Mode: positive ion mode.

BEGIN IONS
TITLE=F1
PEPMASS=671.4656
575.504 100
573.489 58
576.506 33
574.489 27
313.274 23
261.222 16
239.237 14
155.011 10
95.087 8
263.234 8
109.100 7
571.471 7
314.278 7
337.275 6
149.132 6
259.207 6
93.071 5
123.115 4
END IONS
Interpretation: Mass differences fit H3PO4 to 573.489. Small ions: 149.132 C11H17+, 109.100 C8H13+. tR 606 s.

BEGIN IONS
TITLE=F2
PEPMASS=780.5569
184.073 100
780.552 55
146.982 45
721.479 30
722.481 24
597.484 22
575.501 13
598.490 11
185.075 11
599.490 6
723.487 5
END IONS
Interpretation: Tentatively the lipid PC 36:5 (C44H78NO8P, [M+H]+). tR 535 s.
Fragment ions: m/z 184.073 C5H15NO4P+ | m/z 575.501 C37H67O4+ | m/z 598.490 C35H69NO4P+ loss of C9H10O4 | m/z 721.479 C41H70O8P+ loss of C3H9N | m/z 722.481 C41H71O8P+• | m/z 780.552 C44H79NO8P+ (precursor)

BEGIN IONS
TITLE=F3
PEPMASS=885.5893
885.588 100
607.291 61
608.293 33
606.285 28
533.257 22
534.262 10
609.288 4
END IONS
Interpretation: Ion C56H77N4O5+, likely [M+H]+ of C56H76N4O5; structure open. tR 767 s.
Candidates for C56H76N4O5 [M+H]+, with the chance of each: C=CC1=C(C)C2=NC1=CC1=NC(=CC3=C(C)C4=C(O)C(CC(=O)OC)C(=C5NC(=C2)C(C)C5CCC(=O)OCC=C(C)CCCC(C)CCCC(C)CCCC(C)C)C4=N3)C(CC)=C1C: 0.50 | other: 0.50
Fragment ions: m/z 607.291 C36H39N4O5+ | m/z 608.293 C36H40N4O5+• | m/z 885.588 C56H77N4O5+ (precursor)

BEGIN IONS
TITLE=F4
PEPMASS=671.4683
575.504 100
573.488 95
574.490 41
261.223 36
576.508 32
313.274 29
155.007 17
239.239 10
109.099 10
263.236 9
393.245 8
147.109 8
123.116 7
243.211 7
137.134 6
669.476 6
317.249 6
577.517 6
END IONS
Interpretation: Mass differences fit H3PO4 to 573.488. Small ions: 123.116 C9H15+. tR 639 s.

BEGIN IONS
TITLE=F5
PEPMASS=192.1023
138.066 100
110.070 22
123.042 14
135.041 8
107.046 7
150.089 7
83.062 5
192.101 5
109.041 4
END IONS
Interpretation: Tentative composition C11H14NO2+. A better scan would help confirm this. Some main peaks are unassigned, so the spectrum may be mixed. tR 163 s.

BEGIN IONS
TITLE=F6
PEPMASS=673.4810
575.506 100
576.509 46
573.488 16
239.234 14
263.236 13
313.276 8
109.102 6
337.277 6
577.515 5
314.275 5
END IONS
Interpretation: The ion is C37H70O8P+. tR 531 s.

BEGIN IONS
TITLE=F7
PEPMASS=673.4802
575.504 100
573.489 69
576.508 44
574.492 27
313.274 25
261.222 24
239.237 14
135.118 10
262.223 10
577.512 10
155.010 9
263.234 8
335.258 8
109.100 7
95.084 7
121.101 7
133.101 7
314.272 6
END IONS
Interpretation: Small ions: 133.101 C10H13+, 121.101 C9H13+, 109.100 C8H13+, 95.084 C7H11+. tR 608 s.

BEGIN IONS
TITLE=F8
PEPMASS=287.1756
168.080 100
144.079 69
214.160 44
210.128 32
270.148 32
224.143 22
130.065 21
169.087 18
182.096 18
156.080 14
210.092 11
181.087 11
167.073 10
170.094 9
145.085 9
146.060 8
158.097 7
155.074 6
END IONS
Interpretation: Tentatively CCCCCC1NC(C(=O)O)Cc2c1[nH]c1ccccc21 or a related isomer (C17H22N2O2, [M+H]+). tR 264 s.
Candidates for C17H22N2O2 [M+H]+, with the chance of each: CCCCCC1NC(C(=O)O)Cc2c1[nH]c1ccccc21: 0.39 | other: 0.61
Fragment ions: m/z 144.079 C10H10N+ loss of C7H13NO2 | m/z 146.060 C9H8NO+ loss of C8H15NO | m/z 156.080 C11H10N+ loss of C6H13NO2 | m/z 168.080 C12H10N+ loss of C5H13NO2 | m/z 169.087 C12H11N+• | m/z 181.087 C13H11N+• | m/z 182.096 C13H12N+ loss of C4H11NO2 | m/z 224.143 C16H18N+ loss of CH5NO2 | m/z 270.148 C17H20NO2+ loss of NH3

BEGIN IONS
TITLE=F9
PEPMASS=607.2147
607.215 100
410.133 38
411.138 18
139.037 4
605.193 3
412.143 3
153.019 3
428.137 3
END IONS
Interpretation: Ion C31H36NaO11+, likely [M+Na]+ of C31H36O11; structure open. Class: Furanoid lignans. tR 292 s.
Candidates for C31H36O11 [M+Na]+, with the chance of each: buddlenol B, COc1cc(C(O)C(CO)Oc2c(OC)cc(C3Oc4c(OC)cc(C=CCO)cc4C3CO)cc2OC)ccc1O: 0.25 | Hedyotol C, COc1cc(C(O)C(CO)Oc2c(OC)cc(C3OCC4C(c5ccc(O)c(OC)c5)OCC34)cc2OC)ccc1O: 0.23 | other: 0.52

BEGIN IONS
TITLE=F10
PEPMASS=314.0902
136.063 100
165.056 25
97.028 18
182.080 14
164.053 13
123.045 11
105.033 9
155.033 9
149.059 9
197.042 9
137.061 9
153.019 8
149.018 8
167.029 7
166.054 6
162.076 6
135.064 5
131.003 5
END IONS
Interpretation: Ion C11H16N5O4S+, likely [M+H]+ of C11H15N5O4S; structure open. A better scan would help confirm this. tR 21 s.
Candidates for C11H15N5O4S [M+H]+, with the chance of each: 5'-Deoxy-5'-(methylsulfinyl)adenosine, C[S+]([O-])CC1OC(n2cnc3c(N)ncnc32)C(O)C1O: 0.21 | other: 0.79
Fragment ions: m/z 97.028 C5H5O2+ | m/z 105.033 C7H5O+ | m/z 135.064 C5H11O4+ loss of C6H5N5S | m/z 136.063 C7H8N2O+• | m/z 155.033 C7H7O4+ loss of C4H9N5S | m/z 162.076 C7H8N5+ loss of C4H8O4S | m/z 182.080 C9H12NO3+ loss of C2H4N4OS

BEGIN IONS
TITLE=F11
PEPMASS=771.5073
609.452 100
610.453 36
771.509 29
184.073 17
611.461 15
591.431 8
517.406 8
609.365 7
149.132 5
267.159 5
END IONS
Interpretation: Mass differences fit C6H10O5 to 609.452. Small ions: 149.132 C11H17+. tR 483 s.

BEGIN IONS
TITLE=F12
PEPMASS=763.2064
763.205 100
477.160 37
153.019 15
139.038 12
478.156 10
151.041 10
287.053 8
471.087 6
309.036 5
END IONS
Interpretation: Ion C33H40NaO19+, likely [M+Na]+ of C33H40O19; structure open. tR 235 s.

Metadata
Source given for the study: food metagenome
MS platform: maXis
Sample metadata: method: dilution 5x; material: Gunpowder
Project: GFOP - subsets - Qemistree
MassIVE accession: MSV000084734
